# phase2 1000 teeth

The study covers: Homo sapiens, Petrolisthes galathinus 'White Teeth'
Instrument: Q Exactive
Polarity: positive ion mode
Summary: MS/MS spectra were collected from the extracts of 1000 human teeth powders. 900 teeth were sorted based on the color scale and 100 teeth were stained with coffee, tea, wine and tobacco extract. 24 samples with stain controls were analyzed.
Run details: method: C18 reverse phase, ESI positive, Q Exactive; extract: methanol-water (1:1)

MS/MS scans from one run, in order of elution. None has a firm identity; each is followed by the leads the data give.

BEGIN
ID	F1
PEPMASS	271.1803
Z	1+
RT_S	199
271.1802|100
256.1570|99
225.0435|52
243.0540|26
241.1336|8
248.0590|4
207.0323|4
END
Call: Likely siloxane background ion. (p = 0.95)

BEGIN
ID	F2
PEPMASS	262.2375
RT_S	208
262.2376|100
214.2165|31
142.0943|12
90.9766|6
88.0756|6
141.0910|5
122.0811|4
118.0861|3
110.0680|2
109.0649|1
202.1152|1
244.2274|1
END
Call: Likely formula C14H31NO3 ([M+H]+, ion C14H32NO3+). (p = 0.77).
Peaks: 88.0756 = C4H10NO+; 109.0649 = C7H9O+; 118.0861 = C5H12NO2+; 122.0811 = C4H12NO3+; 141.0910 = C8H13O2+; 214.2165 = C13H28NO+ loss of CH4O2; 262.2376 = precursor
Candidates for C14H31NO3 [M+H]+, with the chance of each: N,N-bis(2-hydroxyethyl)decan-1-amine oxide, CCCCCCCCCC[N+]([O-])(CCO)CCO (35%); something else (65%)

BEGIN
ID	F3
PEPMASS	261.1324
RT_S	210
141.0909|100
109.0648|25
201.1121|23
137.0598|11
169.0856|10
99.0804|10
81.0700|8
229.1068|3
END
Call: Ion formula probably C12H21O6+. (p = 0.70).
Peaks: 81.0700 = C6H9+; 99.0804 = C6H11O+; 109.0648 = C7H9O+; 137.0598 = C8H9O2+; 141.0909 = C8H13O2+; 169.0856 = C9H13O3+ loss of C3H8O3; 201.1121 = C10H17O4+ loss of C2H4O2

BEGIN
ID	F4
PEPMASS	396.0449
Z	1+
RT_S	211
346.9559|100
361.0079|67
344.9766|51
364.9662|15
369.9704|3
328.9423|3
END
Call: Likely inorganic or metal-containing ion. (p = 0.65)

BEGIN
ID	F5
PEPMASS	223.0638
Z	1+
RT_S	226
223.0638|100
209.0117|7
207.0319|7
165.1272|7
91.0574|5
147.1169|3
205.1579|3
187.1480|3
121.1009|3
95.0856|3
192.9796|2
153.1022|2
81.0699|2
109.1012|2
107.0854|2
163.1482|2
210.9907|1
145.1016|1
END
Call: Ion formula probably C9H19S3+.

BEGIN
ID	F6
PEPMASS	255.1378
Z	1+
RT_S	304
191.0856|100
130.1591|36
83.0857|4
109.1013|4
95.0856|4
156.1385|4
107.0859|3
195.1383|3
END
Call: Likely formula C17H18O2 ([M+H]+, ion C17H19O2+). (p = 0.85).
Peaks: 191.0856 = C15H11+ loss of C2H8O2
Candidates for C17H18O2 [M+H]+, with the chance of each: 9,9-bis(methoxymethyl)fluorene, COCC1(COC)c2ccccc2-c2ccccc21 (40%); [9-(ethoxymethyl)fluoren-9-yl]methanol, CCOCC1(CO)c2ccccc2-c2ccccc21 (5%); something else (55%)

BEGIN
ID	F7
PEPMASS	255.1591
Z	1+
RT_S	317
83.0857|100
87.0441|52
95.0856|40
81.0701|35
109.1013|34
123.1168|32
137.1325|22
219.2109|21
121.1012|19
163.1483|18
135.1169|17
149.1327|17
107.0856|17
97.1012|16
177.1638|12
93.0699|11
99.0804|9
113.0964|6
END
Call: Likely formula C14H22O4 ([M+H]+, ion C14H23O4+). (p = 0.85).
Peaks: 81.0701 = C6H9+; 83.0857 = C6H11+; 87.0441 = C4H7O2+; 93.0699 = C7H9+; 95.0856 = C7H11+; 97.1012 = C7H13+; 99.0804 = C6H11O+; 107.0856 = C8H11+; 109.1013 = C8H13+; 113.0964 = C7H13O+; 121.1012 = C9H13+; 123.1168 = C9H15+; 135.1169 = C10H15+; 137.1325 = C10H17+; 149.1327 = C11H17+; 163.1483 = C12H19+ loss of C2H4O4; 177.1638 = C13H21+ loss of CH2O4
Candidates for C14H22O4 [M+H]+, with the chance of each: 6-(2-methylprop-2-enoyloxy)hexyl 2-methylprop-2-enoate, C=C(C)C(=O)OCCCCCCOC(=O)C(=C)C (47%); 6-but-2-enoyloxyhexyl but-2-enoate, CC=CC(=O)OCCCCCCOC(=O)C=CC (13%); C=C(C)C(=O)OCCC(C)CCOC(=O)C(=C)C (4%); something else (36%)

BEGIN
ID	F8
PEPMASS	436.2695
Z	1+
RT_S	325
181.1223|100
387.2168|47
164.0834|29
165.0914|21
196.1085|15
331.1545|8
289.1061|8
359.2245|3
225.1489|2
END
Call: Ion formula probably C24H38NO6+. Another ion of the same compound would help confirm this. (p = 0.71).
Peaks: 164.0834 = C10H12O2+•; 165.0914 = C10H13O2+; 181.1223 = C11H17O2+; 196.1085 = C11H16O3+•; 387.2168 = C23H31O5+ loss of CH7NO

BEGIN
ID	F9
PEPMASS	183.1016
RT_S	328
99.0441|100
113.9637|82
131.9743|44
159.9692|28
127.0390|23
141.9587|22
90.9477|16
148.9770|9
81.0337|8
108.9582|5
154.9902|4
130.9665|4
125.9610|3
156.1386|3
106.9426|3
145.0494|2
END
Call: Ion formula probably C10H15O3+. Much of the strong signal is not assigned to this ion.

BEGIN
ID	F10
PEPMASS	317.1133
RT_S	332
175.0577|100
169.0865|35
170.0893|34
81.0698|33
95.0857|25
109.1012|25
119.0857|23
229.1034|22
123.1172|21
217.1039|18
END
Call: By mass alone: 169.0865 C9H13O3+, 123.1172 C9H15+, 119.0857 C9H11+, 109.1012 C8H13+, 95.0857 C7H11+, 81.0698 C6H9+.

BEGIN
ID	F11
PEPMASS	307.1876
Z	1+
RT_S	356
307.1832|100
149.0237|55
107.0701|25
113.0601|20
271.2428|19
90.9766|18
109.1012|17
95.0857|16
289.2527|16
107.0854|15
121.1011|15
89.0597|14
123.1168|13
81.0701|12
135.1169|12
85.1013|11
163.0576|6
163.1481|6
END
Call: By mass alone: 163.1481 C12H19+, 135.1169 C10H15+, 123.1168 C9H15+, 121.1011 C9H13+, 113.0601 C6H9O2+, 109.1012 C8H13+, 107.0854 C8H11+, 107.0701 C4H11O3+, 95.0857 C7H11+, 89.0597 C4H9O2+, 85.1013 C6H13+, 81.0701 C6H9+. Possible markers: 89.0597 (polyethylene glycol unit).

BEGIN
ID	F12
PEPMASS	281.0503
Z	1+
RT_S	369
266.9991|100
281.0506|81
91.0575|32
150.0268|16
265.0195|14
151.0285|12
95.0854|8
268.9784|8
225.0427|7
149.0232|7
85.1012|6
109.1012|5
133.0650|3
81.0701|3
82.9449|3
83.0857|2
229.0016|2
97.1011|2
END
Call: Not annotated.

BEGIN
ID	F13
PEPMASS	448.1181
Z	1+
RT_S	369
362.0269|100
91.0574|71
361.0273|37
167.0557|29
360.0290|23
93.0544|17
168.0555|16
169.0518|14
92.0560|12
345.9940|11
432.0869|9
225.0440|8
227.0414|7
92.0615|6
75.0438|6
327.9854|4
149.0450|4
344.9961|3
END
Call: Likely metal adduct ion. (p = 0.54)

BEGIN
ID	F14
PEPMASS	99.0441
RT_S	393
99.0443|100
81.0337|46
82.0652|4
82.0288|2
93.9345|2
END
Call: Likely formula C5H6O2 ([M+H]+, ion C5H7O2+). (p = 0.83).
Peaks: 81.0337 = C5H5O+ loss of H2O; 99.0443 = precursor
Candidates for C5H6O2 [M+H]+, with the chance of each: CC1C=CC(=O)O1 (15%); 4-methylideneoxetane-2-carbaldehyde, C=C1CC(C=O)O1 (3%); something else (82%)

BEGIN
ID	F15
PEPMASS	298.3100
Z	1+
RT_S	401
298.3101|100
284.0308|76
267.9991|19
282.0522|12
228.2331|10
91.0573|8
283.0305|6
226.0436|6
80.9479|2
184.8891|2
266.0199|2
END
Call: Ion formula probably C19H40NO+.

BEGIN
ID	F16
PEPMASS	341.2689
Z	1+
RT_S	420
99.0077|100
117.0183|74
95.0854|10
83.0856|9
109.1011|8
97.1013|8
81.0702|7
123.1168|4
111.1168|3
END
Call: Likely Bis(2-ethylhexyl), CCCCC(CC)COC(=O)C=CC(=O)OCC(CC)CCCC (C20H36O4, [M+H]+). Class: Fatty Acyls. (p = 0.76).
Peaks: 81.0702 = C6H9+; 83.0856 = C6H11+; 95.0854 = C7H11+; 97.1013 = C7H13+; 99.0077 = C4H3O3+; 109.1011 = C8H13+; 117.0183 = C4H5O4+
Candidates for C20H36O4 [M+H]+, with the chance of each: Bis(2-ethylhexyl), CCCCC(CC)COC(=O)C=CC(=O)OCC(CC)CCCC (76%); something else (24%)

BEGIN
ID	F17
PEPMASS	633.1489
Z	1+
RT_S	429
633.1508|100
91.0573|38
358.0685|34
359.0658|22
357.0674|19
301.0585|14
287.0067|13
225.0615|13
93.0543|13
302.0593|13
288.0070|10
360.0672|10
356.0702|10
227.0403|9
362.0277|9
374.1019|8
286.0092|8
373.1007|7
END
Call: By mass alone: 93.0543 C3H9O3+.

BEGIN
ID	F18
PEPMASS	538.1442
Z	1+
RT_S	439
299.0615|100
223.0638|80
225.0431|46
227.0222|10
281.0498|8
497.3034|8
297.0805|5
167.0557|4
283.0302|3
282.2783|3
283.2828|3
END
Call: Likely siloxane background ion. (p = 0.95)
